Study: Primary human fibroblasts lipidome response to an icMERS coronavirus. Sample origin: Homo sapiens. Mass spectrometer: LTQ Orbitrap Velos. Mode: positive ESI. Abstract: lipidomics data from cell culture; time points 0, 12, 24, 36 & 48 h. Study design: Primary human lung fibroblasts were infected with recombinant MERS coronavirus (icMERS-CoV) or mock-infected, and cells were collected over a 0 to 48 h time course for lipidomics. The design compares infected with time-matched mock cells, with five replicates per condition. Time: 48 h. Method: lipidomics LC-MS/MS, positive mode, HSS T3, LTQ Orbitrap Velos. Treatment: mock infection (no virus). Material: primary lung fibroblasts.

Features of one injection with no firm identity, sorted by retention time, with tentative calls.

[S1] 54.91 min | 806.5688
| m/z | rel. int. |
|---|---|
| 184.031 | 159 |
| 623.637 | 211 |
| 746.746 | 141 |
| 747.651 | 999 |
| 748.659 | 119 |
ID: Best ion formula, uncertain: C46H81NO8P+. A better scan would help confirm this. Some main peaks are unassigned, so the spectrum may be mixed.

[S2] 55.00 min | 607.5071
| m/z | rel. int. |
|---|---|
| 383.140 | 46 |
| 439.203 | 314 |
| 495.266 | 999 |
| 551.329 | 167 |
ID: Best ion formula, uncertain: C41H67O3+. Another ion of the same compound would help confirm this. Some main peaks are unassigned, so the spectrum may be mixed.

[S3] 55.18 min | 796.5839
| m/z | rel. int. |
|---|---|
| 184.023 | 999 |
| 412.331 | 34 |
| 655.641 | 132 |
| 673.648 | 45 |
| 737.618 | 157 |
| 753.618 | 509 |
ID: Best ion formula, uncertain: C45H83NO8P+.

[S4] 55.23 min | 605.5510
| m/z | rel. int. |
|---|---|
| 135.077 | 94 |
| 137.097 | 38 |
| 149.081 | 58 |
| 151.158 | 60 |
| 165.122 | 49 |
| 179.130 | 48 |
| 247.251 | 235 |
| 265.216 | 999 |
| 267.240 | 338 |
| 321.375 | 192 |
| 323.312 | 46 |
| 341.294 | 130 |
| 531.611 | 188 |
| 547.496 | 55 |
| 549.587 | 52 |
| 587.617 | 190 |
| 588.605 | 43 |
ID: Ion formula C39H73O4+; adduct and structure open. A better scan would help confirm this.

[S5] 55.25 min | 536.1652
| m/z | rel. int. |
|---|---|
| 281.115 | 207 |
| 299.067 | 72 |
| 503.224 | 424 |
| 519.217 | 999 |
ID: Likely siloxane background ion. A better scan would help confirm this.

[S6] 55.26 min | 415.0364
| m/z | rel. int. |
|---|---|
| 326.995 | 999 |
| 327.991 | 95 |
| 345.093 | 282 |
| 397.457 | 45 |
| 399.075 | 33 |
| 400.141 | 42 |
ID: Likely inorganic or metal-containing ion. A better scan would help confirm this.

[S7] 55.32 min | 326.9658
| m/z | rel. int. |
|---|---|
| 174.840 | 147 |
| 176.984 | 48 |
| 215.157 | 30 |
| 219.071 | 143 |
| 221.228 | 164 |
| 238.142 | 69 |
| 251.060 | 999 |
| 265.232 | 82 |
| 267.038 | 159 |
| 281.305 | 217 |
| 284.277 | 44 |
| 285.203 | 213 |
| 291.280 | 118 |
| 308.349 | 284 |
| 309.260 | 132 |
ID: Likely inorganic or metal-containing ion. A better scan would help confirm this.

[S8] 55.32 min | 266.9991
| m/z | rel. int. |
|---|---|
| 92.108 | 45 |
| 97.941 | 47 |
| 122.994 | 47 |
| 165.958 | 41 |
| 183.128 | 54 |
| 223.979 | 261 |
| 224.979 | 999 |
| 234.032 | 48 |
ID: Likely inorganic or metal-containing ion.

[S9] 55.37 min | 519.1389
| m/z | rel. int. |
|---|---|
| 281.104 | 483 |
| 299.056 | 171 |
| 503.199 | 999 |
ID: Likely siloxane background ion. A better scan would help confirm this.

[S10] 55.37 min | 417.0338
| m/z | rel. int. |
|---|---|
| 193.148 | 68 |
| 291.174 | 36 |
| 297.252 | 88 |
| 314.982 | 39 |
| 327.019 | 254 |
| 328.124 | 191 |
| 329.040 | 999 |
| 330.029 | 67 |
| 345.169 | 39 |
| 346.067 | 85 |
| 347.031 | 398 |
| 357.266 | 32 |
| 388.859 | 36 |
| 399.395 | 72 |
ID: Likely inorganic or metal-containing ion. A better scan would help confirm this.

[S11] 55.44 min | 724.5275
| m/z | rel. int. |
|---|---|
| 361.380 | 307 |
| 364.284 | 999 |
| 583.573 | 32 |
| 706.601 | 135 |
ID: Ion formula C41H75NO7P+; adduct and structure open. Likely class: Glycerophospholipids. A better scan would help confirm this.
Annotated peaks: 364.284 C22H38NO3+

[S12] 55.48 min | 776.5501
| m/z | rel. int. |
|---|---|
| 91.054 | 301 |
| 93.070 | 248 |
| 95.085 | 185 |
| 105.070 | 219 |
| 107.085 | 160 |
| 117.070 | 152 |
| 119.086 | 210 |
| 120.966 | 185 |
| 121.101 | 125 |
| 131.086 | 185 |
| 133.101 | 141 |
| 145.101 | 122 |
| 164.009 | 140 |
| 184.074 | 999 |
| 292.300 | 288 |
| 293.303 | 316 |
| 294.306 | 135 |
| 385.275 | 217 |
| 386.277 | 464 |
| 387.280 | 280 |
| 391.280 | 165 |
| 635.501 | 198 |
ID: Best ion formula, uncertain: C45H77NO7P+. The selected precursor is its M+2 isotope peak.

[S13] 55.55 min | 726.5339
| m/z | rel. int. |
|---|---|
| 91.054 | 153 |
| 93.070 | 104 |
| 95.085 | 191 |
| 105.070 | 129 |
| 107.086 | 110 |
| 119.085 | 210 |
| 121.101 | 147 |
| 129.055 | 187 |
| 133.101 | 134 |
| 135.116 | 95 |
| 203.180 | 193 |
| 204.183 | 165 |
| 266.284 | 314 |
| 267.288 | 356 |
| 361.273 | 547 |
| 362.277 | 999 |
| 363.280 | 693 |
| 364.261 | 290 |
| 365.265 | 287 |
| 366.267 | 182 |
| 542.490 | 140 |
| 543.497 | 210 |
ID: Best ion formula, uncertain: C41H75NO7P+. The selected precursor is its M+2 isotope peak.

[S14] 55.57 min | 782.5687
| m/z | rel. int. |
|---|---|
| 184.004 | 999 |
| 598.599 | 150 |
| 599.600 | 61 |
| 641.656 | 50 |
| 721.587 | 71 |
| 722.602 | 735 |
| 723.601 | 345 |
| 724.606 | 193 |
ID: Best ion formula, uncertain: C44H81NO8P+.

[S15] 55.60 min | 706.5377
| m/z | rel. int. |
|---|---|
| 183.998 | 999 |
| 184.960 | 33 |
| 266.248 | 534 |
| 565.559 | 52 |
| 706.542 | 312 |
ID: Best ion formula, uncertain: C38H77NO8P+. A better scan would help confirm this. Some main peaks are unassigned, so the spectrum may be mixed.

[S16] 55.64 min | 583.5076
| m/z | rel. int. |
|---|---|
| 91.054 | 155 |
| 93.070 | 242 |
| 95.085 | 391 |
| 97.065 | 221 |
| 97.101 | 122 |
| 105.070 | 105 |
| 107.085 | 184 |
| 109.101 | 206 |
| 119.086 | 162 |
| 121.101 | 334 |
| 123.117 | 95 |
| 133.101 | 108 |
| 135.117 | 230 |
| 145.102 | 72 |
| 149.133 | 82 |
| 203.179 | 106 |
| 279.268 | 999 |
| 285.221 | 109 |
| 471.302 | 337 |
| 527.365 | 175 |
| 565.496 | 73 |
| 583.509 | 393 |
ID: Best ion formula, uncertain: C39H67O3+.
Annotated peaks: 91.054 C7H7+; 93.070 C7H9+; 95.085 C7H11+; 97.065 C6H9O+; 97.101 C7H13+; 105.070 C8H9+; 107.085 C8H11+; 109.101 C8H13+; 119.086 C9H11+; 121.101 C9H13+; 123.117 C9H15+; 133.101 C10H13+; 135.117 C10H15+; 145.102 C11H13+; 149.133 C11H17+; 203.179 C15H23+; 279.268 C19H35O+; 285.221 C20H29O+; 565.496 C39H65O2+; 583.509 C39H67O3+ precursor

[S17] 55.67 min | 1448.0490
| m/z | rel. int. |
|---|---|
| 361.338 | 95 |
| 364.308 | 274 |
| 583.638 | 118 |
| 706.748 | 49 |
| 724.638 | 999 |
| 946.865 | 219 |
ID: Best ion formula, uncertain: C82H149N2O14P2+. Another ion of the same compound would help confirm this. Some main peaks are unassigned, so the spectrum may be mixed.

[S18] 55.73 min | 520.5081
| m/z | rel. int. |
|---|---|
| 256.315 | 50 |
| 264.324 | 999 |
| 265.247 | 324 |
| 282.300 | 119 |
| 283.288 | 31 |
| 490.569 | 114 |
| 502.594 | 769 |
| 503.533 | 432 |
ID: Ion formula C34H66NO2+; adduct and structure open. A better scan would help confirm this. Some main peaks are unassigned, so the spectrum may be mixed.

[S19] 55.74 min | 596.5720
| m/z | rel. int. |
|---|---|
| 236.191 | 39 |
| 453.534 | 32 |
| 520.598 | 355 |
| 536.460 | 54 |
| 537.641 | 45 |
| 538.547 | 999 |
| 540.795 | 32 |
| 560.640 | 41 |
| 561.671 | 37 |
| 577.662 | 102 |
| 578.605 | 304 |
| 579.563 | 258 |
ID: Likely inorganic or metal-containing ion.

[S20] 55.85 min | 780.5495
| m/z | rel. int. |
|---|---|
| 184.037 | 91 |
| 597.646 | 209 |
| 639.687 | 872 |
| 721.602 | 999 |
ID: Best ion formula, uncertain: C42H80NNaO8P+. Some main peaks are unassigned, so the spectrum may be mixed.

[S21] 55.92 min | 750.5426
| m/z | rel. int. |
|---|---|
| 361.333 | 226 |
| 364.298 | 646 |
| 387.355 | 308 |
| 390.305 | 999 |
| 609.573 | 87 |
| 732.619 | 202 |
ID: Ion formula C43H77NO7P+; adduct and structure open. Likely class: Glycerophospholipids. A better scan would help confirm this.
Annotated peaks: 361.333 C21H45O4+; 364.298 C19H43NO3P+

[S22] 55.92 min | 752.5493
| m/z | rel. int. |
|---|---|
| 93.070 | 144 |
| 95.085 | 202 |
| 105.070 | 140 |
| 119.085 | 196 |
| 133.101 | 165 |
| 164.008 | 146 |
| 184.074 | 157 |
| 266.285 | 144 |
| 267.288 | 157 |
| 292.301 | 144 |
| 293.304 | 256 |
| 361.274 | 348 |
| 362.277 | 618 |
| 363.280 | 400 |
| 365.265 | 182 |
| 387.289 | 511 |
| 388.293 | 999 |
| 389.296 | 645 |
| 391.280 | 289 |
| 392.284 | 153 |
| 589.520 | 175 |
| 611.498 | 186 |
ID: Best ion formula, uncertain: C43H77NO7P+. Likely class: Glycerophospholipids. The selected precursor is its M+2 isotope peak.
